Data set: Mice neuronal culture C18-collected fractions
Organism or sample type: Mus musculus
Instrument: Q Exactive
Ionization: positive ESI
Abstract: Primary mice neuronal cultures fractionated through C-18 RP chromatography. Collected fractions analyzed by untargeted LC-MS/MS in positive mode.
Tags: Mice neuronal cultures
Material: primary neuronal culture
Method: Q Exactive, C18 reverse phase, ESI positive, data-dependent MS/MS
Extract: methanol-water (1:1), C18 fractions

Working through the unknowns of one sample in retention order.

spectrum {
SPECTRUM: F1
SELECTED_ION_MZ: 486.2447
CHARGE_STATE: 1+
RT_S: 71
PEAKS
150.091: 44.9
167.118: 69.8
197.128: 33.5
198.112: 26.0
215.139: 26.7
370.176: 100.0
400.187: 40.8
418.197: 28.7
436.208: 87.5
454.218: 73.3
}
C22H36N3O9+; most likely C22H35N3O9 as [M+H]+. No structure assigned. Confidence 0.76.
Peaks:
150.091 = C9H12NO+
167.118 = C9H15N2O+
197.128 = C10H17N2O2+
198.112 = C10H16NO3+
215.139 = C10H19N2O3+
370.176 = C20H24N3O4+
400.187 = C21H26N3O5+ (loss of CH10O4)
418.197 = C21H28N3O6+ (loss of CH8O3)
436.208 = C21H30N3O7+ (loss of CH6O2)
454.218 = C21H32N3O8+ (loss of CH4O)

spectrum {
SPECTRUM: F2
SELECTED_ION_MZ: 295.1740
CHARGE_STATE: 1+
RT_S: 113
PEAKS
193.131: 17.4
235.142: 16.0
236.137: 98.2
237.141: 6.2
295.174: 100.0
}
Tentative composition C12H24N4NaO3+. Confidence 0.70.
Peaks:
193.131 = C9H18N2NaO+
235.142 = C11H20N2NaO2+ (loss of CH4N2O)
236.137 = C10H19N3NaO2+ (loss of C2H5NO)
295.174 = precursor

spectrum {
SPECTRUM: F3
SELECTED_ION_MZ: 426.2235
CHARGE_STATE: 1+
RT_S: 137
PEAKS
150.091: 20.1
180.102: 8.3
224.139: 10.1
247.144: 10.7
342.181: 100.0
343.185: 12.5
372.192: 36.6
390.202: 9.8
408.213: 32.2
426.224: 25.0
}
C20H32N3O7+; most likely C20H31N3O7 as [M+H]+. No structure assigned. Confidence 0.78.
Peaks:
150.091 = C9H12NO+
180.102 = C10H14NO2+
224.139 = C11H18N3O2+
247.144 = C14H19N2O2+
342.181 = C19H24N3O3+ (loss of CH8O4)
372.192 = C20H26N3O4+ (loss of 3 H2O)
390.202 = C20H28N3O5+ (loss of 2 H2O)
408.213 = C20H30N3O6+ (loss of H2O)
426.224 = precursor

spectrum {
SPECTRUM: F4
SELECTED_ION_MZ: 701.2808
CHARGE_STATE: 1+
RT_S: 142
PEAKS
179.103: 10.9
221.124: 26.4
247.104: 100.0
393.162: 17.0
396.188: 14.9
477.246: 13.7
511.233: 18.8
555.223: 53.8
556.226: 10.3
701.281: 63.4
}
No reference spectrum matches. Ranked ion formulas (unconfirmed): C37H41N4O10+, score 0.13. Losses from the precursor: C6H10O4 to 555.223.

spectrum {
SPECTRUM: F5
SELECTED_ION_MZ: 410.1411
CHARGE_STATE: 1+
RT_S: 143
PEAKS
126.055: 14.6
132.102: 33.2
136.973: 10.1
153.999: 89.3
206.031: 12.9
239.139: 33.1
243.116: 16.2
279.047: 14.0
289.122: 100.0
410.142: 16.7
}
Tentative composition C15H28N3O6S2+. Confidence 0.81.
Peaks:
126.055 = C6H8NO2+
132.102 = C6H14NO2+
136.973 = C3H5O2S2+
153.999 = C3H8NO2S2+
206.031 = C7H12NO2S2+
239.139 = C12H19N2O3+
243.116 = C11H19N2O2S+
279.047 = C9H15N2O4S2+
289.122 = C12H21N2O4S+
410.142 = precursor

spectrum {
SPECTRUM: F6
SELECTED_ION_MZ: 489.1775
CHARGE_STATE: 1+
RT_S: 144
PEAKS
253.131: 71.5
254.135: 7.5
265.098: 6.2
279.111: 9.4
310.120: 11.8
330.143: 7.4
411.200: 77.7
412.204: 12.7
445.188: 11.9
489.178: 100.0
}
C21H30N4NaO6S+; most likely C21H30N4O6S as [M+Na]+. No structure assigned. Likely class: Carboxylic acids and derivatives. This ion alone may not settle the call. Confidence 0.86.
Peaks:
253.131 = C14H18N2NaO+
330.143 = C15H21N3NaO4+
411.200 = C20H28N4NaO4+ (loss of CH2O2S)
445.188 = C20H30N4NaO4S+ (loss of CO2)
489.178 = precursor

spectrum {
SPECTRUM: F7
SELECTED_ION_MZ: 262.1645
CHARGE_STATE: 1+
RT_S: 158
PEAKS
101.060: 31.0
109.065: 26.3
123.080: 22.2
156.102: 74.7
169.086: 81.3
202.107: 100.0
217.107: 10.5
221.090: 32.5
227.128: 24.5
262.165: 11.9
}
Tentative composition C12H24NO5+. Confidence 0.64.
Peaks:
101.060 = C5H9O2+
109.065 = C7H9O+
123.080 = C8H11O+
156.102 = C8H14NO2+
169.086 = C9H13O3+ (loss of C3H11NO2)
202.107 = C9H16NO4+ (loss of C3H8O)
217.107 = C10H17O5+ (loss of C2H7N)
227.128 = C12H19O4+ (loss of H2O + NH3)
262.165 = precursor

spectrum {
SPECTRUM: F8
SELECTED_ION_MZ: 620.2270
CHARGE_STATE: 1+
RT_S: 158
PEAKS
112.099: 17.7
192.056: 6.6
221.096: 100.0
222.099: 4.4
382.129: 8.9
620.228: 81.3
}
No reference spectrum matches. Ranked ion formulas (unconfirmed): C29H38N3O10S+, score 0.15.

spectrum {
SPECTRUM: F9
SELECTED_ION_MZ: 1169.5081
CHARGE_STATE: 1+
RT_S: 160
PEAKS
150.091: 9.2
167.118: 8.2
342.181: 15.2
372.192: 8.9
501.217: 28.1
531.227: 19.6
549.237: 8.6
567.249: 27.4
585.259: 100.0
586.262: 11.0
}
Tentative composition C52H81N8O18S2+. This ion alone may not settle the call. Some main peaks are unassigned, so the spectrum may be mixed.

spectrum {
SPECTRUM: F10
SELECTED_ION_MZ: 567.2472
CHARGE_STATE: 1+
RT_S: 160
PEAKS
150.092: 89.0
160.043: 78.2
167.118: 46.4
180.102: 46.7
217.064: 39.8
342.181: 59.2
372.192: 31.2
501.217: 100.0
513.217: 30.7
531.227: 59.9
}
C26H39N4O8S+; most likely C26H38N4O8S as [M+H]+. No structure assigned. Confidence 0.76.
Peaks:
150.092 = C9H12NO+
160.043 = C6H10NO2S+
167.118 = C9H15N2O+
180.102 = C10H14NO2+
342.181 = C19H24N3O3+
372.192 = C20H26N3O4+
501.217 = C25H33N4O5S+ (loss of CH6O3)
513.217 = C26H33N4O5S+ (loss of 3 H2O)
531.227 = C26H35N4O6S+ (loss of 2 H2O)

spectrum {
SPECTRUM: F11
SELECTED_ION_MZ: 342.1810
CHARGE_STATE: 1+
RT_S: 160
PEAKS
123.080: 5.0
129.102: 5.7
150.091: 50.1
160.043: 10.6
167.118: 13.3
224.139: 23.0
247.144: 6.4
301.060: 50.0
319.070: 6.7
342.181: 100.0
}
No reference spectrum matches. No confident formula. Small ions: 167.118 C9H15N2O+, 150.091 C9H12NO+, 129.102 C6H13N2O+, 123.080 C8H11O+.

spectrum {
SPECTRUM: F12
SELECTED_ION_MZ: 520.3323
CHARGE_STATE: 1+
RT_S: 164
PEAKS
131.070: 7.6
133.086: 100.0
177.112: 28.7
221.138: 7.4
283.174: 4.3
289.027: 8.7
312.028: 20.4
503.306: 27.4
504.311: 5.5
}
[M+NH4]+ of C22H46O12, probably undecaethylene glycol, OCCOCCOCCOCCOCCOCCOCCOCCOCCOCCOCCO. Likely class: Organooxygen compounds. Confidence 0.83.
Peaks:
131.070 = C6H11O3+
133.086 = C6H13O3+
177.112 = C8H17O4+
221.138 = C10H21O5+
283.174 = C12H27O7+
503.306 = C22H47O12+ (loss of NH3)
Chance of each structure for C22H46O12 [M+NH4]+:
undecaethylene glycol, OCCOCCOCCOCCOCCOCCOCCOCCOCCOCCOCCO: 83%
none of these: 17%

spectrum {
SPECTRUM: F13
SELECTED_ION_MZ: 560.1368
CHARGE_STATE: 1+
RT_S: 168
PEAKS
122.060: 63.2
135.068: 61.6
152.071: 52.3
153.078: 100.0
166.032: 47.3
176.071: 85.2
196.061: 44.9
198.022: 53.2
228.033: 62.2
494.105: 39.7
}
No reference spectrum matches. Ranked ion formulas (unconfirmed): C30H26NO8S+, score 0.52. Top candidate: [M+H]+ of C30H25NO8S. If C30H26NO8S+: peaks explained: 494.105 C29H20NO5S+, 228.033 C9H10NO4S+, 198.022 C8H8NO3S+, 196.061 C9H10NO4+, 176.071 C10H10NO2+, 166.032 C8H8NOS+, 152.071 C8H10NO2+, 122.060 C7H8NO+.

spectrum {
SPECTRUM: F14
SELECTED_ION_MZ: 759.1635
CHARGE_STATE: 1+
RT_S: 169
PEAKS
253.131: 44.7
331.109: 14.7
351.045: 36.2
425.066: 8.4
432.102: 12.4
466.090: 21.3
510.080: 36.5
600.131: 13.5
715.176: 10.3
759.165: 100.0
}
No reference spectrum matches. No confident formula. Losses from the precursor: CO2 to 715.176.

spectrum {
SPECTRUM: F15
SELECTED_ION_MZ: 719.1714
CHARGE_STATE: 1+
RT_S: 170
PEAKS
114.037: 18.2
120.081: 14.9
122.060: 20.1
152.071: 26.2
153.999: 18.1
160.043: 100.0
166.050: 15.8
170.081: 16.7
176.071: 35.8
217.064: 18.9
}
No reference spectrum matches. No confident formula. Small ions: 170.081 C8H12NO3+, 152.071 C8H10NO2+, 122.060 C7H8NO+, 120.081 C8H10N+.
